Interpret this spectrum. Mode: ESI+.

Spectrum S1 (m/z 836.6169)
strong (>30%): 184.1001
medium (5-30%): 86.0400 185.1321 [C14H17+] 536.6030 538.4771 564.6310 654.6210 778.7040
weak (<5%): 146.9461 778.2410
Result: Tentatively the lipid PA 45:6 (C48H83O8P, [M+NH4]+). RT 44.5 min.

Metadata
Species: Homo sapiens
Mass spectrometer: Orbitrap Eclipse
Sample: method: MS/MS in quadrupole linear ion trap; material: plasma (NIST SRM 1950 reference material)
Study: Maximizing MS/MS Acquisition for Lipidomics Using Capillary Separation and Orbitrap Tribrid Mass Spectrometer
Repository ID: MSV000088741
